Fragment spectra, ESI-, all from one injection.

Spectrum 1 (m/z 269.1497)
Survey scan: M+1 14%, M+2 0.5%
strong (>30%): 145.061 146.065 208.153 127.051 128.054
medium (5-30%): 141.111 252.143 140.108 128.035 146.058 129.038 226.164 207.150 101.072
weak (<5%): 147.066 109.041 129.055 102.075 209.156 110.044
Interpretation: Tentatively the lipid FA 8:1 amide of glutamine (C13H22N2O4, [M-H]-). Much of the strong signal is not assigned to this ion. Retention 408 s. CE 35.

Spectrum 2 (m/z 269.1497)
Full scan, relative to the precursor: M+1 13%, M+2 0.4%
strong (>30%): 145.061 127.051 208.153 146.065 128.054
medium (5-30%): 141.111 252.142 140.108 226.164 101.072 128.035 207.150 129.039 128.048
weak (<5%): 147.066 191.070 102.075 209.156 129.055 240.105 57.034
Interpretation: Tentatively the lipid FA 8:1 amide of glutamine (C13H22N2O4, [M-H]-). Much of the strong signal is not assigned to this ion. Retention 409 s. CE 35.

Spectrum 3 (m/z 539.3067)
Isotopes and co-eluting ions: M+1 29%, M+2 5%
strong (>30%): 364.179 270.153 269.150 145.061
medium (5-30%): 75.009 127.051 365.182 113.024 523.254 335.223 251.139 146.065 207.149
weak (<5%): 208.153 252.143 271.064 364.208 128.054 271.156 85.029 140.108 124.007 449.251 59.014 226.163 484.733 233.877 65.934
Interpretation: The ion is C26H43N4O8-. Likely class: Carboxylic acids and derivatives. Retention 409 s. CE 35.
Peak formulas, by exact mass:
- 75.009 = C2H3O3-
- 113.024 = C5H5O3-
- 127.051 = C5H7N2O2-
- 145.061 = C5H9N2O3-
- 207.149 = C12H19N2O-
- 251.139 = C13H19N2O3-
- 269.150 = C13H21N2O4-
- 364.208 = C15H30N3O7-

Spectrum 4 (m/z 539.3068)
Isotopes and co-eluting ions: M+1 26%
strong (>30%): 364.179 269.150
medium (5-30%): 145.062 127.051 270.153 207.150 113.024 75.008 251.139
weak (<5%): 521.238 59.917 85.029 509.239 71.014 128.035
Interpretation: The ion is C26H43N4O8-. This scan alone may not settle the call. Retention 410 s. CE 35.

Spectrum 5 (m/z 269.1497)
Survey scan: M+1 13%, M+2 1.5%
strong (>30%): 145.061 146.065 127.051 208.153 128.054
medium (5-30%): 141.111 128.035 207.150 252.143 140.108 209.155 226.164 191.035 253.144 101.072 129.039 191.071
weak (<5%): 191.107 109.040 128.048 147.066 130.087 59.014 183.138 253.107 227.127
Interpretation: Tentatively the lipid FA 8:1 amide of glutamine (C13H22N2O4, [M-H]-). Retention 410 s. CE 35.
Peak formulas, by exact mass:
- 101.072 = C4H9N2O-
- 109.040 = C5H5N2O-
- 127.051 = C5H7N2O2-
- 128.035 = C5H6NO3-
- 140.108 = C8H14NO-
- 145.061 = C5H9N2O3-
- 191.071 = C11H11O3- (C2H10N2O lost)
- 191.107 = C12H15O2- (CH6N2O2 lost)
- 207.150 = C12H19N2O- (CH2O3 lost)

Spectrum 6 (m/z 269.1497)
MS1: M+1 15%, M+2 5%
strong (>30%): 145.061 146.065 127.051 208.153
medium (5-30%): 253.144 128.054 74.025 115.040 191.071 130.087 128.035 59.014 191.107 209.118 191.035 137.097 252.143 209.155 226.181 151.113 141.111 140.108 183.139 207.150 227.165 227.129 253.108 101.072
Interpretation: Tentatively the lipid FA 8:1 amide of glutamine (C13H22N2O4, [M-H]-). This scan alone may not settle the call. Retention 411 s. CE 35.
Peak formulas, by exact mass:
- 59.014 = C2H3O2-
- 74.025 = C2H4NO2-
- 101.072 = C4H9N2O-
- 115.040 = C5H7O3-
- 127.051 = C5H7N2O2-
- 128.035 = C5H6NO3-
- 130.087 = C6H12NO2-
- 137.097 = C9H13O-
- 140.108 = C8H14NO-
- 145.061 = C5H9N2O3-
- 151.113 = C10H15O-
- 183.139 = C11H19O2- (C2H2N2O2 lost)
- 191.071 = C11H11O3- (C2H10N2O lost)
- 191.107 = C12H15O2- (CH6N2O2 lost)
- 207.150 = C12H19N2O- (CH2O3 lost)
- 209.118 = C12H17O3- (CH4N2O lost)
- 227.129 = C12H19O4- (CH2N2 lost)

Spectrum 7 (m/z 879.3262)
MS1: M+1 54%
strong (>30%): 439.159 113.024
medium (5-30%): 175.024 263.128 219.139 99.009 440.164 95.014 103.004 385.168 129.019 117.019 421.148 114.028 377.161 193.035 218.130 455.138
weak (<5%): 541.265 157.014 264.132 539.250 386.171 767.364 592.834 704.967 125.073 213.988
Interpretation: Ion formula probably C42H55O20-. Retention 413 s. CE 35.
Peak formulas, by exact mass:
- 95.014 = C5H3O2-
- 99.009 = C4H3O3-
- 103.004 = C3H3O4-
- 113.024 = C5H5O3-
- 117.019 = C4H5O4-
- 129.019 = C5H5O4-
- 157.014 = C6H5O5-
- 175.024 = C6H7O6-
- 193.035 = C6H9O7-
- 219.139 = C14H19O2-
- 263.128 = C15H19O4-
- 421.148 = C21H25O9-
- 439.159 = C21H27O10-
- 455.138 = C17H27O14-
- 541.265 = C27H41O11-

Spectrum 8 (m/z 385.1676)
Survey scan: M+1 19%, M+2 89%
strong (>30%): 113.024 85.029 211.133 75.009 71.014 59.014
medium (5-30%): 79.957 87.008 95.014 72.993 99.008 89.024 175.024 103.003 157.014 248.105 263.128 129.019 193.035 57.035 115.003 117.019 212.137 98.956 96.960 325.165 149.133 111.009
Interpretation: Ion C19H29O6S-, likely [M-H]- of C19H30O6S; structure open. This scan alone may not settle the call. Retention 414 s. CE 35.
Peak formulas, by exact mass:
- 57.035 = C3H5O-
- 59.014 = C2H3O2-
- 71.014 = C3H3O2-
- 72.993 = C2HO3-
- 75.009 = C2H3O3-
- 85.029 = C4H5O2-
- 87.008 = C3H3O3-
- 89.024 = C3H5O3-
- 95.014 = C5H3O2-
- 96.960 = HO4S-
- 99.008 = C4H3O3-
- 103.003 = C3H3O4-
- 111.009 = C5H3O3-
- 113.024 = C5H5O3-
- 115.003 = C4H3O4-
- 117.019 = C4H5O4-
- 129.019 = C5H5O4-
- 149.133 = C11H17-
- 157.014 = C6H5O5-
- 175.024 = C6H7O6-
- 211.133 = C12H19O3-
- 248.105 = C14H16O4-•
- 263.128 = C15H19O4-
- 325.165 = C17H25O6- (C2H4S lost)

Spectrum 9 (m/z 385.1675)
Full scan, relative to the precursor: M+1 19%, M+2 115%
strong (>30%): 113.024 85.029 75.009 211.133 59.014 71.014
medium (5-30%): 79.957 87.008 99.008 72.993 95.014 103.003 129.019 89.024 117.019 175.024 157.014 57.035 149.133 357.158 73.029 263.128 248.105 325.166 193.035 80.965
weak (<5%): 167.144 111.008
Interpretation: Ion C19H29O6S-, likely [M-H]- of C19H30O6S; structure open. This scan alone may not settle the call. Retention 415 s. CE 35.
Peak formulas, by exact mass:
- 57.035 = C3H5O-
- 59.014 = C2H3O2-
- 71.014 = C3H3O2-
- 72.993 = C2HO3-
- 73.029 = C3H5O2-
- 75.009 = C2H3O3-
- 80.965 = HO3S-
- 85.029 = C4H5O2-
- 87.008 = C3H3O3-
- 89.024 = C3H5O3-
- 95.014 = C5H3O2-
- 99.008 = C4H3O3-
- 103.003 = C3H3O4-
- 111.008 = C5H3O3-
- 113.024 = C5H5O3-
- 117.019 = C4H5O4-
- 129.019 = C5H5O4-
- 149.133 = C11H17-
- 157.014 = C6H5O5-
- 167.144 = C11H19O-
- 175.024 = C6H7O6-
- 211.133 = C12H19O3-
- 263.128 = C15H19O4-
- 325.166 = C17H25O6- (C2H4S lost)

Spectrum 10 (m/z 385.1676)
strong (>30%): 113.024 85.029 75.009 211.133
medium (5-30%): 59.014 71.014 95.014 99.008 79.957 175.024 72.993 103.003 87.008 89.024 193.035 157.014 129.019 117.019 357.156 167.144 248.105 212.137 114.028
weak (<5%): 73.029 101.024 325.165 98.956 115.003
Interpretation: Ion C19H29O6S-, likely [M-H]- of C19H30O6S; structure open. This scan alone may not settle the call. The spectrum may be mixed. Retention 416 s. CE 35.
Peak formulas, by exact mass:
- 59.014 = C2H3O2-
- 71.014 = C3H3O2-
- 72.993 = C2HO3-
- 73.029 = C3H5O2-
- 75.009 = C2H3O3-
- 85.029 = C4H5O2-
- 87.008 = C3H3O3-
- 89.024 = C3H5O3-
- 95.014 = C5H3O2-
- 99.008 = C4H3O3-
- 101.024 = C4H5O3-
- 103.003 = C3H3O4-
- 113.024 = C5H5O3-
- 115.003 = C4H3O4-
- 117.019 = C4H5O4-
- 129.019 = C5H5O4-
- 157.014 = C6H5O5-
- 167.144 = C11H19O-
- 175.024 = C6H7O6-
- 211.133 = C12H19O3-
- 325.165 = C17H25O6- (C2H4S lost)

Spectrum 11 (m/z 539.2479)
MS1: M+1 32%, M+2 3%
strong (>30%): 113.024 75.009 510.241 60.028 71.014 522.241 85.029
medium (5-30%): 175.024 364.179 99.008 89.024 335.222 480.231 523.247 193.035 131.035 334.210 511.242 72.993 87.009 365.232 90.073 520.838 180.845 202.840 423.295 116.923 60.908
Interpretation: Ion formula probably C27H39O11-. Retention 417 s. CE 35.
Peak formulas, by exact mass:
- 71.014 = C3H3O2-
- 72.993 = C2HO3-
- 75.009 = C2H3O3-
- 85.029 = C4H5O2-
- 87.009 = C3H3O3-
- 89.024 = C3H5O3-
- 99.008 = C4H3O3-
- 113.024 = C5H5O3-
- 131.035 = C5H7O4-
- 175.024 = C6H7O6-
- 193.035 = C6H9O7-
- 335.222 = C20H31O4-
- 365.232 = C21H33O5-
Chance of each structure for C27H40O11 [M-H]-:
- 15% CC12CCC(O)CC1CCC1C2C(=O)CC2(C)C1CCC2(O)C(=O)COC1OC(C(=O)O)C(O)C(O)C1O
- 11% Tetrahydroaldosterone-3-glucuronide, CC12CCC(OC3OC(C(=O)O)C(O)C(O)C3O)CC1CCC1C2C2CC3(C(O)O2)C(C(=O)CO)CCC13
- 74% other

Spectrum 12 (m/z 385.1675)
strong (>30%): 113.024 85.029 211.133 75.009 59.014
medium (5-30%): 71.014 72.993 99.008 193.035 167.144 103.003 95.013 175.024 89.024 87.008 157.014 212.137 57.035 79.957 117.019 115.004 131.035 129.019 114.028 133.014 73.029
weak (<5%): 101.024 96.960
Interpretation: Ion C19H29O6S-, likely [M-H]- of C19H30O6S; structure open. This scan alone may not settle the call. The spectrum may be mixed. Retention 417 s. CE 35.
Peak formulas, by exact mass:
- 57.035 = C3H5O-
- 59.014 = C2H3O2-
- 71.014 = C3H3O2-
- 72.993 = C2HO3-
- 73.029 = C3H5O2-
- 75.009 = C2H3O3-
- 85.029 = C4H5O2-
- 87.008 = C3H3O3-
- 89.024 = C3H5O3-
- 95.013 = C5H3O2-
- 96.960 = HO4S-
- 99.008 = C4H3O3-
- 101.024 = C4H5O3-
- 103.003 = C3H3O4-
- 113.024 = C5H5O3-
- 115.004 = C4H3O4-
- 117.019 = C4H5O4-
- 129.019 = C5H5O4-
- 131.035 = C5H7O4-
- 133.014 = C4H5O5-
- 157.014 = C6H5O5-
- 167.144 = C11H19O-
- 175.024 = C6H7O6-
- 211.133 = C12H19O3-

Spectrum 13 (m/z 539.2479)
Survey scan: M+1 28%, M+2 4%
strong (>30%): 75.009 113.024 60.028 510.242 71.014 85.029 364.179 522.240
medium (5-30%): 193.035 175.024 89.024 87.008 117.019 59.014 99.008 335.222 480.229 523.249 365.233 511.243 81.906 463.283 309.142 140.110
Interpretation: Ion C27H39O11-, likely [M-H]- of C27H40O11; structure open. Retention 418 s. CE 35.
Peak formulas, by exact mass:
- 59.014 = C2H3O2-
- 71.014 = C3H3O2-
- 75.009 = C2H3O3-
- 85.029 = C4H5O2-
- 87.008 = C3H3O3-
- 89.024 = C3H5O3-
- 99.008 = C4H3O3-
- 113.024 = C5H5O3-
- 117.019 = C4H5O4-
- 175.024 = C6H7O6-
- 193.035 = C6H9O7-
- 335.222 = C20H31O4-
- 365.233 = C21H33O5-
Chance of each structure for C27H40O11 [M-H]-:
- 15% CC12CCC(O)CC1CCC1C2C(=O)CC2(C)C1CCC2(O)C(=O)COC1OC(C(=O)O)C(O)C(O)C1O
- 11% Tetrahydroaldosterone-3-glucuronide, CC12CCC(OC3OC(C(=O)O)C(O)C(O)C3O)CC1CCC1C2C2CC3(C(O)O2)C(C(=O)CO)CCC13
- 74% other

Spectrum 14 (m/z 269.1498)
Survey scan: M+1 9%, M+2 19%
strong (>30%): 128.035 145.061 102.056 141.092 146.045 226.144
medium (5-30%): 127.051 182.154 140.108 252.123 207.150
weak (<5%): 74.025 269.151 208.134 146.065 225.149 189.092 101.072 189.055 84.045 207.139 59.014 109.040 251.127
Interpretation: Tentatively the lipid FA 8:1 amide of glutamine (C13H22N2O4, [M-H]-). Retention 421 s. CE 35.
Peak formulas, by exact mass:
- 74.025 = C2H4NO2-
- 102.056 = C4H8NO2-
- 127.051 = C5H7N2O2-
- 128.035 = C5H6NO3-
- 140.108 = C8H14NO-
- 141.092 = C8H13O2-
- 145.061 = C5H9N2O3-
- 146.045 = C5H8NO4-
- 182.154 = C11H20NO- (C2HNO3 lost)
- 207.150 = C12H19N2O- (CH2O3 lost)
- 208.134 = C12H18NO2- (CH3NO2 lost)
- 226.144 = C12H20NO3- (HNCO lost)
- 252.123 = C13H18NO4- (NH3 lost)
- 269.151 = C13H21N2O4- (precursor)

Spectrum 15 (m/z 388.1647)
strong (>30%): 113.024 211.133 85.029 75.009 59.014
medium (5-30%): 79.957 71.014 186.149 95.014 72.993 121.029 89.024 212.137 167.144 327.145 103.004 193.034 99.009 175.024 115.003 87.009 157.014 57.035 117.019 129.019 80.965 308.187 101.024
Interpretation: Formula candidates: C14H32NO7P2- (91% of fragment height). Fragments with one fitting formula: 167.144 C11H19O-, 157.014 C6H5O5-, 129.019 C5H5O4-, 117.019 C4H5O4-, 115.003 C4H3O4-, 113.024 C5H5O3-, 103.004 C3H3O4-, 101.024 C4H5O3-, 99.009 C4H3O3-, 95.014 C5H3O2-, 89.024 C3H5O3-, 87.009 C3H3O3-, 85.029 C4H5O2-, 75.009 C2H3O3-, 72.993 C2HO3-, 71.014 C3H3O2-, 59.014 C2H3O2-, 57.035 C3H5O-. Often a marker: 113.024 (hexuronic acid or hexose fragment); isomers are possible. Retention 421 s. CE 35.

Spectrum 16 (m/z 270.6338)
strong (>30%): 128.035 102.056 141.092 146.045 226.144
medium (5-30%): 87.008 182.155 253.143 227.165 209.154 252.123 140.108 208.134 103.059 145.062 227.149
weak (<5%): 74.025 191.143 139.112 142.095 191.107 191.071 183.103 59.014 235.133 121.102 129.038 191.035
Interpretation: Not annotated. Retention 424 s. CE 35.

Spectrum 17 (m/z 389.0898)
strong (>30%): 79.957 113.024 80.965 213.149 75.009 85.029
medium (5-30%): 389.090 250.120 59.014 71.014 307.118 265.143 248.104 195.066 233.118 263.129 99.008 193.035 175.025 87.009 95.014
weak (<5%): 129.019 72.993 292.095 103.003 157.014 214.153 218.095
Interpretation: Ion C16H21O9S-, likely [M+HCOO]- of C15H20O7S; structure open. This ion alone may not settle the call. The spectrum may be mixed. Retention 425 s. CE 35.
Peak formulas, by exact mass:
- 59.014 = C2H3O2-
- 71.014 = C3H3O2-
- 72.993 = C2HO3-
- 75.009 = C2H3O3-
- 80.965 = HO3S-
- 85.029 = C4H5O2-
- 87.009 = C3H3O3-
- 95.014 = C5H3O2-
- 99.008 = C4H3O3-
- 103.003 = C3H3O4-
- 113.024 = C5H5O3-
- 129.019 = C5H5O4-
- 157.014 = C6H5O5-
- 175.025 = C6H7O6-
- 193.035 = C6H9O7-
- 195.066 = C10H11O4-
- 233.118 = C14H17O3-
- 250.120 = C14H18O4-•
- 263.129 = C15H19O4-
- 265.143 = C15H21O4-
- 307.118 = C16H19O6- (H2O3S lost)
- 389.090 = C16H21O9S- (precursor)

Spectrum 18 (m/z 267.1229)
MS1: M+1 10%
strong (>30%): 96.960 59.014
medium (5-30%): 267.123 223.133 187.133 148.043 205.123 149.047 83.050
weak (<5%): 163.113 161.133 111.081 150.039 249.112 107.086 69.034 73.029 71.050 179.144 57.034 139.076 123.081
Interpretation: Ion C14H19O5-, likely [M-H]- of C14H20O5; structure open. Retention 428 s. CE 35.

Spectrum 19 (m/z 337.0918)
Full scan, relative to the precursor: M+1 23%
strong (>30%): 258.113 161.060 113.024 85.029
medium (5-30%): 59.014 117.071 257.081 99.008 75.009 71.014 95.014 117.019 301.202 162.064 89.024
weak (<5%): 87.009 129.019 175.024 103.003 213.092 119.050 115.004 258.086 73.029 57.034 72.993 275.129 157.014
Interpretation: Ion C16H17O8-, likely [M-H]- of C16H18O8; structure open. Likely class: Organooxygen compounds. Retention 428 s. CE 35.
Peak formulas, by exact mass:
- 59.014 = C2H3O2-
- 71.014 = C3H3O2-
- 75.009 = C2H3O3-
- 85.029 = C4H5O2-
- 89.024 = C3H5O3-
- 95.014 = C5H3O2-
- 99.008 = C4H3O3-
- 113.024 = C5H5O3-
- 117.019 = C4H5O4-
- 117.071 = C9H9-
- 161.060 = C10H9O2-
- 257.081 = C15H13O4- (CH4O4 lost)

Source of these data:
Acquired on: Thermo Orbitrap Exploris 480
Run type: pooled QC
This injection: chromatography: Reversed phase; ACQUITY UPLC HSS C18 (100 x 2.1mm,1.8um); material: Urine
Project: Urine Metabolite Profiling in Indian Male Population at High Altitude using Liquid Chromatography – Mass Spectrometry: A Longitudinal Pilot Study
